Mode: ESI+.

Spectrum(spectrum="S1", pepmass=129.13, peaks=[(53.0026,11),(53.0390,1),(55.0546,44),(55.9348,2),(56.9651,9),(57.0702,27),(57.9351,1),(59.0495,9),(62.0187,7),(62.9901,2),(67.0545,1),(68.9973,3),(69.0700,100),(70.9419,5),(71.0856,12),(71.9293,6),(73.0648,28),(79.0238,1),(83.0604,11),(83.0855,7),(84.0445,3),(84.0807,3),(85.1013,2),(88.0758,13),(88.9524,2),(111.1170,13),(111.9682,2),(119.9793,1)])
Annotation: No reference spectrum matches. No confident formula. Retention time: 24.4 min.

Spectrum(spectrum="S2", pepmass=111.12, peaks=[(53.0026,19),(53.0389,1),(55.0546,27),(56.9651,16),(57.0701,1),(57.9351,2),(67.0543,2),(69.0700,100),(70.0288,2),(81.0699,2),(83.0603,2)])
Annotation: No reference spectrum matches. No confident formula. Retention time: 24.4 min.

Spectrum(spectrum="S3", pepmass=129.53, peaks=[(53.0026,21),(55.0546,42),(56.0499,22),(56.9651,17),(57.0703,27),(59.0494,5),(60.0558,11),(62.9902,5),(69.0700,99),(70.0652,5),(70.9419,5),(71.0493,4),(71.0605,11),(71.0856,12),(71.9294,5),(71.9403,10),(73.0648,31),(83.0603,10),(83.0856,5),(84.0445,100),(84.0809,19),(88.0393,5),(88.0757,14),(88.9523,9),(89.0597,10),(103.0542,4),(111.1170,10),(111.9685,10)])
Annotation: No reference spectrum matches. No confident formula. Retention time: 24.5 min.

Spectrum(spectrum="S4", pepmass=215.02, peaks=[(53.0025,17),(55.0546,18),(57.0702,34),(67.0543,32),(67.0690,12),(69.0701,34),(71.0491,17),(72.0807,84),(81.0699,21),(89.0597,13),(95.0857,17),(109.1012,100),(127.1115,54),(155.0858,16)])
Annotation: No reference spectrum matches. No confident formula. By mass alone: 89.0597 C4H9O2+, 71.0491 C4H7O+, 67.0543 C5H7+, 55.0546 C4H7+. Retention time: 24.5 min.

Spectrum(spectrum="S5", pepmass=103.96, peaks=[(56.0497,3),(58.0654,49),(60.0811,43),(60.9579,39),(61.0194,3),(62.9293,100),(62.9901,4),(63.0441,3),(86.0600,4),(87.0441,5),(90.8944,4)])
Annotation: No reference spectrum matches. No confident formula. Retention time: 24.5 min.

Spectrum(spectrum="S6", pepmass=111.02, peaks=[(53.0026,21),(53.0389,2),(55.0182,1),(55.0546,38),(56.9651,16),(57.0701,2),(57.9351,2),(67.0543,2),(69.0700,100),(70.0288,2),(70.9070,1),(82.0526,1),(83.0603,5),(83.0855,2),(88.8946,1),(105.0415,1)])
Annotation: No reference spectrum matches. No confident formula. Retention time: 24.7 min.

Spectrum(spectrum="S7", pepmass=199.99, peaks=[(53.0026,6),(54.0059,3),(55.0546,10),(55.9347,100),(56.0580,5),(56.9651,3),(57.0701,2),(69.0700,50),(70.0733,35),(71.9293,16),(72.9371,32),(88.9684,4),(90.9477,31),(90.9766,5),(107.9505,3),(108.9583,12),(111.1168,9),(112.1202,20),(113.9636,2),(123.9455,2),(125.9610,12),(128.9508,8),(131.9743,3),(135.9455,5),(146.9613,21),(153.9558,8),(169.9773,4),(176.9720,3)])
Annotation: Reads as inorganic or metal-containing ion. (p = 0.80). Retention time: 24.7 min.

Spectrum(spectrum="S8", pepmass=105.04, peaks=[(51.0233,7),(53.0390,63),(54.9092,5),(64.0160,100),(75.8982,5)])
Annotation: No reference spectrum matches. No confident formula. Retention time: 24.7 min.

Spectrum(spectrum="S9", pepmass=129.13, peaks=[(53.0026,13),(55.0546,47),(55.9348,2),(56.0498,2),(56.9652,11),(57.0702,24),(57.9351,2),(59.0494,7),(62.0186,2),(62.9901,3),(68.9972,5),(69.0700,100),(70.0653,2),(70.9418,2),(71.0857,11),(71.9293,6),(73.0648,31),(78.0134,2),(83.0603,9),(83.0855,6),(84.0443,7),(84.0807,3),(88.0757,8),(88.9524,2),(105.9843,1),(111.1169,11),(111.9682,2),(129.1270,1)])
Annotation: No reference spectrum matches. No confident formula. Retention time: 24.8 min.

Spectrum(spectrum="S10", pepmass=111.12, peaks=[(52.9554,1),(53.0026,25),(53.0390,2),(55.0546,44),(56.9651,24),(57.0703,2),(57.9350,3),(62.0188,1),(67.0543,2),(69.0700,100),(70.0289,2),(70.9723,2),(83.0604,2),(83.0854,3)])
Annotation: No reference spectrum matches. No confident formula. Retention time: 24.8 min.

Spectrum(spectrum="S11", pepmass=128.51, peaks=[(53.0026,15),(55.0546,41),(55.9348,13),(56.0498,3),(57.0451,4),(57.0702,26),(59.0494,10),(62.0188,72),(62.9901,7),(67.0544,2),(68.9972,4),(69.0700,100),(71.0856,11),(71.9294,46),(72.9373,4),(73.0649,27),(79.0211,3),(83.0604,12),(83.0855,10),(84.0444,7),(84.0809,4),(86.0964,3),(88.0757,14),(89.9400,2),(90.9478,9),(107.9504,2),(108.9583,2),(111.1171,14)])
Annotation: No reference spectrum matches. No confident formula. Retention time: 24.8 min.

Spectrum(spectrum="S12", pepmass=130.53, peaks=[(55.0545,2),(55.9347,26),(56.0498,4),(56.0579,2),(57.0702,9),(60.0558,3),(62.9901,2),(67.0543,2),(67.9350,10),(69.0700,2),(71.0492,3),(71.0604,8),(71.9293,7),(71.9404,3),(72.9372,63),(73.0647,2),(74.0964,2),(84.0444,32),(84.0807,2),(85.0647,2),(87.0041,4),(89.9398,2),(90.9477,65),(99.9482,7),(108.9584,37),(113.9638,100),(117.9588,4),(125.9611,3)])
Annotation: Reads as inorganic or metal-containing ion. (p = 0.80). Retention time: 24.8 min.

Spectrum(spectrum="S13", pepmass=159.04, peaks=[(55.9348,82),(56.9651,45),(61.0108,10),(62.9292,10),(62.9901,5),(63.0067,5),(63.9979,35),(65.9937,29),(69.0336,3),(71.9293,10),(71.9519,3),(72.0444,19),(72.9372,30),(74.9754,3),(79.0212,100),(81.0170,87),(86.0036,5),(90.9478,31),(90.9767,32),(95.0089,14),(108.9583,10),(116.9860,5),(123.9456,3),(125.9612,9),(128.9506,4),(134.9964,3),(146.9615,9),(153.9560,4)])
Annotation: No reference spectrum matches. No confident formula. By mass alone: 72.0444 C3H6NO+. Retention time: 24.8 min.

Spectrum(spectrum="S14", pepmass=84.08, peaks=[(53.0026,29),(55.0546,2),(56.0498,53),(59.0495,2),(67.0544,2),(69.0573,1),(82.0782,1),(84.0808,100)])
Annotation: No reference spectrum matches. No confident formula. By mass alone: 56.0498 C3H6N+. Retention time: 24.9 min.

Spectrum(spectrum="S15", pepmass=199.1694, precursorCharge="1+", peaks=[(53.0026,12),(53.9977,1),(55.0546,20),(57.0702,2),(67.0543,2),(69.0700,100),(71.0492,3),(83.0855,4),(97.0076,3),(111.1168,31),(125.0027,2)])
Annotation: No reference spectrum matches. No confident formula. By mass alone: 111.1168 C8H15+, 69.0700 C5H9+, 55.0546 C4H7+. Retention time: 24.9 min.

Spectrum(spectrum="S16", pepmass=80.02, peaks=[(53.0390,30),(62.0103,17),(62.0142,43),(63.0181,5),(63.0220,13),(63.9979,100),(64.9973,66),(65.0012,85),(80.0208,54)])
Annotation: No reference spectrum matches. No confident formula. Retention time: 24.9 min.

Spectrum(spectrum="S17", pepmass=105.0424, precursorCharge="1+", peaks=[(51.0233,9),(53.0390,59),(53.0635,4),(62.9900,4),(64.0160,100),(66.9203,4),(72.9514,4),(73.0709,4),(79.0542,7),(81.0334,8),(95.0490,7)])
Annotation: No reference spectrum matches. No confident formula. By mass alone: 53.0390 C4H5+, 51.0233 C4H3+. Retention time: 24.9 min.

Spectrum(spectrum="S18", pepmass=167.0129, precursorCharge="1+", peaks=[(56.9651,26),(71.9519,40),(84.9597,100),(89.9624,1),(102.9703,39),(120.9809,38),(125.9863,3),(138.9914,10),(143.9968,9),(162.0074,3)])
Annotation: Reads as calcium adduct ion (CaC5H7N2O2+). (p = 0.75). Retention time: 25.0 min.

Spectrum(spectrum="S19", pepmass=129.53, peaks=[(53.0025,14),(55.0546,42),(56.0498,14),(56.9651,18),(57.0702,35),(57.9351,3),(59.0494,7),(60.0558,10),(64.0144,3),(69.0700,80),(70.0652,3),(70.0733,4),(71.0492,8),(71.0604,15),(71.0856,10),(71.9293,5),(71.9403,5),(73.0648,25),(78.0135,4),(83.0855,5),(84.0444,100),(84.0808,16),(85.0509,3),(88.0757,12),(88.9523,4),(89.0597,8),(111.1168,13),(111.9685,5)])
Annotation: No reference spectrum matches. No confident formula. Retention time: 25.0 min.

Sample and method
MS platform: Q Exactive
Sample: material: metabolite standard mixture 3 (sugars, organic acids, phosphates, nucleotides); run type: standard; method: MS/MS fragmentation, positive mode
Project: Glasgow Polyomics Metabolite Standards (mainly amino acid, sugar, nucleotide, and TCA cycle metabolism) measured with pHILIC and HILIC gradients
